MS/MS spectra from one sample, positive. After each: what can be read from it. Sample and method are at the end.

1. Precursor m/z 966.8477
main peaks (25-100%)	966.846 [C62H112NO6+ precursor]
other peaks (0-25%)	88.076 / 88.113 / 325.212 / 373.212 / 575.503 [C37H67O4+] / 598.487 / 599.520 / 901.734 / 906.642 / 925.725 / 948.876
Annotation: Ion formula probably C62H112NO6+. A better scan would help confirm this. Confidence 0.72. Retention time: 605 s.

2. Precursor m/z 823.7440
main peaks (25-100%)	823.749 [C50H99N2O6+ precursor]
other peaks (0-25%)	522.460 / 523.465 / 524.470 [C32H62NO4+] / 525.477 / 526.480 [C32H64NO4+] / 548.475 / 549.479 [C30H65N2O6+] / 550.482 [C34H64NO4+] / 551.493 / 552.498 [C34H66NO4+] / 575.500 [C32H67N2O6+] / 576.507 / 577.509 / 578.514 [C36H68NO4+] / 579.526 / 580.530 [C36H70NO4+] / 806.722 [C50H96NO6+ loss of NH3]
Annotation: Ion formula probably C50H99N2O6+. Confidence 0.58. Retention time: 609 s.

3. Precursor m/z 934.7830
main peaks (25-100%)	927.735 / 934.787 [C60H104NO6+ precursor]
other peaks (0-25%)	587.502 [C38H67O4+] / 589.518 [C38H69O4+] / 606.616 [C40H80NO2+] / 612.606 [C42H78NO+] / 613.518 [C40H69O4+] / 623.497 / 625.514 [C41H69O4+] / 630.619 [C42H80NO2+] / 635.502 [C42H67O4+] / 637.520 [C42H69O4+] / 645.481 / 647.500 [C43H67O4+] / 649.522 [C43H69O4+] / 877.720 [C57H97O6+ loss of C3H7N] / 916.846 / 917.759 [C60H101O6+ loss of NH3]
Annotation: Ion formula C60H104NO6+; adduct and structure open. Confidence 0.93. Retention time: 613 s.

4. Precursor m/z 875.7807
main peaks (25-100%)	577.510 [C32H69N2O6+] / 578.514 [C36H68NO4+] / 601.510 [C34H69N2O6+] / 875.779 [C54H103N2O6+ precursor]
other peaks (0-25%)	262.223 / 263.233 [C13H31N2O3+] / 574.490 / 575.497 [C32H67N2O6+] / 576.504 / 579.525 / 580.528 [C36H70NO4+] / 599.502 [C34H67N2O6+] / 600.506 / 602.513 [C38H68NO4+] / 603.525 / 604.528 [C38H70NO4+] / 840.743 [C54H98NO5+ loss of H2O + NH3] / 858.754 [C54H100NO6+ loss of NH3]
Annotation: Ion formula probably C54H103N2O6+. Confidence 0.55. Retention time: 614 s.
Structure candidates for C54H99NO6 [M+NH4]+, most likely first: 0.07 CCCCCC=CCC=CCCCCCCCC(=O)OC(COC(=O)CCCCCCCC=CCCCCCCCN)COC(=O)CCCCCCCCCCCCCCC (in silico) | 0.04 CCCCCC=CCC=CCCCCCCCC(=O)OCC(COC(=O)CCCCCCCC=CCCCCCCCN)OC(=O)CCCCCCCCCCCCCCC (in silico) | 0.89 none of these

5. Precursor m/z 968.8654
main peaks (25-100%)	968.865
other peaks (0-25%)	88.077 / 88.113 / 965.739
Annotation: Ion formula probably C62H114NO6+. Confidence 0.78. Retention time: 618 s.

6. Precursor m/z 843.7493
main peaks (25-100%)	843.741 [C54H99O6+ precursor]
other peaks (0-25%)	184.072 / 261.220 [C18H29O+] / 264.268 / 265.271 / 523.472 [C33H63O4+] / 545.491 [C36H65O3+] / 549.487 [C35H65O4+] / 551.504 [C35H67O4+] / 561.487 [C36H65O4+] / 563.505 [C36H67O4+] / 573.487 [C37H65O4+] / 577.519 [C37H69O4+] / 586.585 / 587.507 [C38H67O4+] / 587.597 / 601.516 [C39H69O4+] / 825.734 [C54H97O5+ loss of H2O]
Annotation: Ion formula probably C54H99O6+. Retention time: 619 s.

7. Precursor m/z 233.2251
main peaks (25-100%)	233.226 [C17H29+ precursor]
other peaks (0-25%)	57.072 / 67.062 / 69.070 [C5H9+ loss of C12H20] / 79.056 / 81.070 [C6H9+ loss of C11H20] / 83.087 / 91.055 [C7H7+ loss of C10H22] / 93.069 [C7H9+ loss of C10H20] / 95.087 [C7H11+ loss of C10H18] / 107.086 [C8H11+ loss of C9H18] / 117.065 / 121.100 / 135.116 [C10H15+ loss of C7H14] / 149.131 / 163.149 [C12H19+ loss of C5H10] / 177.162 / 217.156
Annotation: Ion formula C17H29+; adduct and structure open. A better scan would help confirm this. Confidence 0.98. Retention time: 634 s.

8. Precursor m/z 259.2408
main peaks (25-100%)	147.115 / 259.241 [C19H31+ precursor]
other peaks (0-25%)	58.071 / 67.056 / 81.071 [C6H9+ loss of C13H22] / 91.057 / 93.069 [C7H9+ loss of C12H22] / 95.085 [C7H11+ loss of C12H20] / 98.975 / 105.071 [C8H9+ loss of C11H22] / 119.085 [C9H11+ loss of C10H20] / 121.100 [C9H13+ loss of C10H18] / 133.101 [C10H13+ loss of C9H18] / 139.999 / 149.132 [C11H17+ loss of C8H14] / 161.132 [C12H17+ loss of C7H14] / 175.147 [C13H19+ loss of C6H12] / 203.179 [C15H23+ loss of C4H8]
Annotation: Ion formula C19H31+; adduct and structure open. Confidence 0.95. Retention time: 634 s.

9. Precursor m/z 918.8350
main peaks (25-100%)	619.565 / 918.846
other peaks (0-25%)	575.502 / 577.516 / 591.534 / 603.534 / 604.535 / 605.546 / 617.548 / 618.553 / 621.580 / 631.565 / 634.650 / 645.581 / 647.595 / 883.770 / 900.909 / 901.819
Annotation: Ion formula probably C58H110NO6+. Retention time: 651 s.

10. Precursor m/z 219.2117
main peaks (25-100%)	98.976 / 107.086 [C8H11+ loss of C8H16] / 121.101 [C9H13+ loss of C7H14] / 159.032 / 219.211 [C16H27+ precursor]
other peaks (0-25%)	67.057 / 79.055 [C6H7+ loss of C10H20] / 81.072 / 91.055 [C7H7+ loss of C9H20] / 93.070 [C7H9+ loss of C9H18] / 95.087 [C7H11+ loss of C9H16] / 105.071 [C8H9+ loss of C8H18] / 116.987 / 135.117 [C10H15+ loss of C6H12] / 149.133 [C11H17+ loss of C5H10] / 158.996 / 163.148 [C12H19+ loss of C4H8] / 177.043
Annotation: Ion formula probably C16H27+. Confidence 0.71. Retention time: 657 s.

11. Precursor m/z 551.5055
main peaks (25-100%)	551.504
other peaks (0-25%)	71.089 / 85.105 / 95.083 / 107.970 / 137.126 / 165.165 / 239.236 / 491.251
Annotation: Ion formula probably C35H67O4+. Retention time: 693 s.

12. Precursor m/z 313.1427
main peaks (25-100%)	91.055 [C7H7+] / 149.023 [C8H5O3+ loss of C11H16O] / 205.086 [C12H13O3+ loss of C7H8O] / 313.143 [C19H21O4+ precursor]
other peaks (0-25%)	105.028 / 121.028 / 144.983 / 187.032 / 210.928 / 226.986 / 239.071 / 253.218 / 269.034
Annotation: Likely Benzyl butyl phthalate, CCCCOC(=O)c1ccccc1C(=O)OCc1ccccc1 or a close isomer (C19H20O4, [M+H]+). Confidence 0.80. Retention time: 715 s.
Structure candidates for C19H20O4 [M+H]+, most likely first: 0.44 Benzyl butyl phthalate, CCCCOC(=O)c1ccccc1C(=O)OCc1ccccc1 | 0.56 none of these

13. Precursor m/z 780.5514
main peaks (25-100%)	780.552 [C42H80NNaO8P+ precursor]
other peaks (0-25%)	146.981 [C2H5NaO4P+] / 184.072 / 509.457 / 575.504 / 597.485 / 721.480 [C39H71NaO8P+ loss of C3H9N] / 744.462 / 745.620
Annotation: Ion formula probably C42H80NNaO8P+. The call may need more than this one scan. Confidence 0.67. Retention time: 727 s.

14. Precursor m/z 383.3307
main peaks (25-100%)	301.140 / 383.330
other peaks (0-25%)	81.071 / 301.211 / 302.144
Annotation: Ion formula probably C27H43O+. The call may need more than this one scan. Some main peaks are unassigned, so the spectrum may be mixed. Retention time: 747 s.

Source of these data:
Source: Homo sapiens
Preparation in this study: Serum lipid extraction.
Material: serum
Method: LC-QTOF positive mode
Clinical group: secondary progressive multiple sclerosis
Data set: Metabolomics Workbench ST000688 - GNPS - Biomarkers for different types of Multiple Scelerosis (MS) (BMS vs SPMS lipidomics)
